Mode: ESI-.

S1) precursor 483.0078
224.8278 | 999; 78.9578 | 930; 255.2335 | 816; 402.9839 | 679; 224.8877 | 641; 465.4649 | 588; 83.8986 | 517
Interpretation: Likely inorganic or metal-containing ion. (p = 0.65) The spectrum may be mixed. RT = 8.0 min Collision energy 40.

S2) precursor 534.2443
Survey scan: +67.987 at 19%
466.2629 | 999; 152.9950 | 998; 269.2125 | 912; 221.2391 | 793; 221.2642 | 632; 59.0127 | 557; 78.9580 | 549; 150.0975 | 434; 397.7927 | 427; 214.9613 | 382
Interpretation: The ion is C22H42NNaO10P-. Likely class: Glycerophospholipids. This ion alone may not settle the call. (p = 0.96). RT = 8.0 min Collision energy 40.
Assigned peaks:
  59.0127 C2H3O2-
  78.9580 O3P-
  269.2125 C19H27N-•

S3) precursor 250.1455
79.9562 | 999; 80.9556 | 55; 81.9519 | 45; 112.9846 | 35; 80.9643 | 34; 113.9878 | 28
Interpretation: Likely inorganic or metal-containing ion. (p = 0.80) The spectrum may be mixed. RT = 8.0 min Collision energy 40.

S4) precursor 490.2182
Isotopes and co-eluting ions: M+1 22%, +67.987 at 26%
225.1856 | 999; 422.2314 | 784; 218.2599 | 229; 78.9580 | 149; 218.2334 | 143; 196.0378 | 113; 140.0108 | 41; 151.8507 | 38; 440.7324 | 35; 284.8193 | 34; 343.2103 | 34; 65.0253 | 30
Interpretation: Probably LPE 14:1, C19H38NO7P, as [M-H+HCOONa]-. This ion alone may not settle the call. (p = 0.72). RT = 8.0 min Collision energy 40.
Assigned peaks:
  78.9580 O3P-
  225.1856 C14H25O2-

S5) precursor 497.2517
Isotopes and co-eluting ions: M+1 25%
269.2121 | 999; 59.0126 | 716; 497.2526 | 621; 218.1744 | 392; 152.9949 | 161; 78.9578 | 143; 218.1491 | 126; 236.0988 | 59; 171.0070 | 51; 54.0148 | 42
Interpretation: Candidate ion formulas, none certain: C23H38N4O6P- (95% of fragment height). If right, neutral C23H39N4O6P, [M-H]-. Assuming C23H38N4O6P-: assigned ions: 218.1744 C11H24NO3-, 218.1491 C9H20N3O3-, 152.9949 C3H6O5P-, 78.9578 O3P-, 59.0126 C2H3O2-. RT = 8.0 min Collision energy 40.

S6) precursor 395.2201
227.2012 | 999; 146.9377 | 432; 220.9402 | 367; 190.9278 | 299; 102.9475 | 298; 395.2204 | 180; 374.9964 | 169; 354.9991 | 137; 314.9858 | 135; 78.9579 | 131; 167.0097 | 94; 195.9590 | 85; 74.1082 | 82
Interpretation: Likely formula C18H37O7P ([M-H]-, ion C18H36O7P-). Much of the strong signal is not assigned to this ion. The spectrum may be mixed. RT = 8.0 min Collision energy 40.

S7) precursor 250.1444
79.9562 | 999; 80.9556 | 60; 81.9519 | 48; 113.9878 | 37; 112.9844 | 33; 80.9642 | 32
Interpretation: Likely inorganic or metal-containing ion. (p = 0.80) The spectrum may be mixed. RT = 8.0 min Collision energy 40.

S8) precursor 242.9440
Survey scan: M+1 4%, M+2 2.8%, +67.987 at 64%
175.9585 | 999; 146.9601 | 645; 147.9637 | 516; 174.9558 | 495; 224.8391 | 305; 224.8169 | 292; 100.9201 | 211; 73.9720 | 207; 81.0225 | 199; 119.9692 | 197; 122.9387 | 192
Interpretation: Likely inorganic or metal-containing ion. (p = 0.80). RT = 8.0 min Collision energy 40.

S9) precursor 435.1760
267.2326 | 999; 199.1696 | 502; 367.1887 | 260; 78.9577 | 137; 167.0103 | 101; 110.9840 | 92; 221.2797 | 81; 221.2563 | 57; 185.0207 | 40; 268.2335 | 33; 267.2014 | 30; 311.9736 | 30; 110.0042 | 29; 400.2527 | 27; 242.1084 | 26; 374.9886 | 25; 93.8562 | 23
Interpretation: Likely formula C16H33O7P ([M-H+HCOONa]-, ion C17H33NaO9P-). Likely class: Glycerophospholipids. This ion alone may not settle the call. (p = 0.81) The spectrum may be mixed. RT = 8.0 min Collision energy 40.
Assigned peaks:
  78.9577 O3P-
  199.1696 C12H23O2-
  367.1887 C16H32O7P- (loss of CHNaO2)

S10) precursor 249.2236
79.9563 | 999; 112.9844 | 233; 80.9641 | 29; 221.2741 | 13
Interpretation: Best ion formula, uncertain: C17H29O-. This ion alone may not settle the call. The spectrum may be mixed. RT = 8.0 min Collision energy 40.

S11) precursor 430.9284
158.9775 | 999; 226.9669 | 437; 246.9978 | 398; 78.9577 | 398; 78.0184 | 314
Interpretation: Likely inorganic or metal-containing ion. (p = 0.65) The spectrum may be mixed. RT = 8.0 min Collision energy 40.

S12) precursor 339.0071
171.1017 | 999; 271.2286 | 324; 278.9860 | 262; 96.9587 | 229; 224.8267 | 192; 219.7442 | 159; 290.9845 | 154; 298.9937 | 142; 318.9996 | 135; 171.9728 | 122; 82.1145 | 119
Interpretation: Not annotated. The spectrum may be mixed. RT = 8.0 min Collision energy 40.

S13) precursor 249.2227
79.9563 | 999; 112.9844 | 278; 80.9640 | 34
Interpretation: Best ion formula, uncertain: C17H29O-. This ion alone may not settle the call. The spectrum may be mixed. RT = 8.1 min Collision energy 40.

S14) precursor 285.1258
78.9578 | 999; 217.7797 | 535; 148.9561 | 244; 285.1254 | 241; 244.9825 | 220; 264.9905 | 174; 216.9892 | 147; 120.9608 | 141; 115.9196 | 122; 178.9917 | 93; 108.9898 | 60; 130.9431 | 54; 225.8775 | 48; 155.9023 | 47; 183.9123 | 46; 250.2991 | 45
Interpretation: Best ion formula, uncertain: C14H22O4P-. Much of the strong signal is not assigned to this ion. The spectrum may be mixed. RT = 8.1 min Collision energy 40.

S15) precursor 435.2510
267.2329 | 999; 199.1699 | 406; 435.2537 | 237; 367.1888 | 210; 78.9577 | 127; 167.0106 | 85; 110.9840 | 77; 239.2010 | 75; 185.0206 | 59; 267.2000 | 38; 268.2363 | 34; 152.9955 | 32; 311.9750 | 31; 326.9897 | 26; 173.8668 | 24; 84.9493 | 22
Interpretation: The ion is C21H40O7P-. The spectrum may be mixed. RT = 8.1 min Collision energy 40.

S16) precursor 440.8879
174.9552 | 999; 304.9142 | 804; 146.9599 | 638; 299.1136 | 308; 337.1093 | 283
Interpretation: Likely inorganic or metal-containing ion. (p = 0.65) The spectrum may be mixed. RT = 8.1 min Collision energy 40.

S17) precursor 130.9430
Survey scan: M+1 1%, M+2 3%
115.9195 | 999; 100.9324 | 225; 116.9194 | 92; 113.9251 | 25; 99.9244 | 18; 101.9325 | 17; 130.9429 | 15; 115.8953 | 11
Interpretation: Likely inorganic or metal-containing ion. (p = 0.80). RT = 8.1 min Collision energy 40.

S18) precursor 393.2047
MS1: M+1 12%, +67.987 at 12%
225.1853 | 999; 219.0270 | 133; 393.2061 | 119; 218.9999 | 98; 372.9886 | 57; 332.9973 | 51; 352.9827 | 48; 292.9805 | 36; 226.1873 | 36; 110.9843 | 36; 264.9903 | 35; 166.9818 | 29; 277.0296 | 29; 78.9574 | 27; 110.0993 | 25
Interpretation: Best ion formula, uncertain: C18H34O7P-. This ion alone may not settle the call. (p = 0.80). RT = 8.1 min Collision energy 40.
Assigned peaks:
  225.1853 C14H25O2-
  393.2061 precursor

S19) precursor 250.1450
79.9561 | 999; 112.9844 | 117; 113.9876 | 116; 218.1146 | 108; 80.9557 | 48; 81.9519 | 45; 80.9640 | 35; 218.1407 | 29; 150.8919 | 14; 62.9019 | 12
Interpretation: Likely inorganic or metal-containing ion. (p = 0.80) The spectrum may be mixed. RT = 8.1 min Collision energy 40.

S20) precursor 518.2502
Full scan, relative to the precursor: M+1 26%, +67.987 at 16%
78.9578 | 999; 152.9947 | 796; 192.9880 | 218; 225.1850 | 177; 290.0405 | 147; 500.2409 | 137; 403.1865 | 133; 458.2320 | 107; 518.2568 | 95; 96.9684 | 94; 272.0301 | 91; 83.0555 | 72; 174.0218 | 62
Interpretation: A weak lead: LPS 16:0, C22H44NO9P, [M+Na-2H]-. This ion alone may not settle the call. (p = 0.66). RT = 8.1 min Collision energy 40.
Assigned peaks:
  78.9578 O3P-
  96.9684 H2O4P-
  192.9880 C3H7NaO6P-
  225.1850 C14H25O2-
  290.0405 C8H14NNaO7P-

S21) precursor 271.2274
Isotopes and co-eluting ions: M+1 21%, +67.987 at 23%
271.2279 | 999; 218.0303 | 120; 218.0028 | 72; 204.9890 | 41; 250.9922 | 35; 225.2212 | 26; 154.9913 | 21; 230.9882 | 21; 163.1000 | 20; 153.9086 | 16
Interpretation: Best ion formula, uncertain: C16H31O3-. RT = 8.1 min Collision energy 40.

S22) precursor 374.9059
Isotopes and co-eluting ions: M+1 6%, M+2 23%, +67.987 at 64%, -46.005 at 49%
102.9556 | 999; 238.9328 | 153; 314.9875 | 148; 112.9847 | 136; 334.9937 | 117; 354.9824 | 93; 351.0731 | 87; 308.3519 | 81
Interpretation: Probably not a sample metabolite as such: salt cluster ion, C5H5O10ClNa5-. This scan alone may not settle the call. (p = 0.95). RT = 8.1 min Collision energy 40.

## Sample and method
Species: Edwardsiella tarda
Instrument: Agilent 6470A
Preparation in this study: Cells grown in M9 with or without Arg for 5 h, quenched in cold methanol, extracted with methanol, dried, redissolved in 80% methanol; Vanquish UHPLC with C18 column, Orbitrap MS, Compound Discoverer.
Treatment: exogenous L-arginine
Medium: M9 minimal medium
Strain: ATCC 15947
Material: Bacterial cells
Time: 5 h
Title: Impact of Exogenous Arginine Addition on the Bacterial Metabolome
